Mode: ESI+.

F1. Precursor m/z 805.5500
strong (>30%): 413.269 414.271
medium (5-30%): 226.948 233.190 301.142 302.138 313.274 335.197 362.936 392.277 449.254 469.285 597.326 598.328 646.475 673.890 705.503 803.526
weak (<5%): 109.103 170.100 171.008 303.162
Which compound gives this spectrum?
Tentative composition C48H76NaO8+. What was isolated is the M+2 isotope of that ion. It comes off at 609 s.

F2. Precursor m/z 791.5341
strong (>30%): 313.275 [C19H37O3+] 535.249 [C28H39O10+] 789.516
medium (5-30%): 128.879 226.918 226.950 299.198 [C20H27O2+] 314.279 317.170 362.927 469.280 [C25H41O8+] 475.326 [C25H47O8+] 497.306 [C27H45O8+] 536.255 571.425 [C32H59O8+] 611.462 [C39H63O5+] 612.475 613.477 [C39H65O5+] 629.482 [C39H65O6+] 632.498 727.490 [C40H71O11+ (loss of C5H4)] 773.519 [C45H73O10+ (loss of H2O)]
Annotation?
Tentative composition C45H75O11+. It comes off at 607 s.

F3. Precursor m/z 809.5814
strong (>30%): 283.158 285.217 [C15H29N2O3+] 301.088 310.261 313.275 385.187 427.218 497.300 498.301 615.506 616.502 721.454 722.449 730.605 738.532 791.529 792.543 805.588 807.554
medium (5-30%): 251.123 362.922 373.112
What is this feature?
Tentative composition C45H82N2O8P+. It comes off at 634 s.

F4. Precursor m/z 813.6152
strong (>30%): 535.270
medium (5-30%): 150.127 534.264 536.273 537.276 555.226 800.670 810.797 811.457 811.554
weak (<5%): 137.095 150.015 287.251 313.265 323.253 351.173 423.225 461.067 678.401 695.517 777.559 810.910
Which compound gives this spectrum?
Tentative composition C45H86N2O8P+. Another ion of the same compound would help confirm this. Some main peaks are unassigned, so the spectrum may be mixed. It comes off at 748 s.

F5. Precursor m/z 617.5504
strong (>30%): 313.273 [C19H37O3+]
medium (5-30%): 157.108 171.116 [C13H15+] 177.167 189.165 [C14H21+] 203.181 [C15H23+] 215.177 [C16H23+] 221.230 239.239 [C16H31O+] 244.160 259.192 [C14H27O4+] 269.225 [C20H29+] 287.236 [C20H31O+] 288.240 314.282 361.274 [C23H37O3+] 379.215 599.501 600.525 614.349 615.342 615.493
Best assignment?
Tentative composition C40H73O4+. It comes off at 747 s.

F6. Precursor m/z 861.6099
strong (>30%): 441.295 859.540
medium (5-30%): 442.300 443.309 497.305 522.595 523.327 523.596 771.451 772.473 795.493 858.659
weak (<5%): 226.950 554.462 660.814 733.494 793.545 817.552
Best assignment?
Tentative composition C52H84NaO8+. What was isolated is the M+2 isotope of that ion. It comes off at 637 s.

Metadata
Organism or sample type: Cyanobacteria
Mass spectrometer: maXis
Preparation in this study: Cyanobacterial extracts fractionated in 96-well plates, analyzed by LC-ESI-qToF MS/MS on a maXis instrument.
Method: LC-ESI-qToF MS/MS, maXis
Study: Cyanobacteria
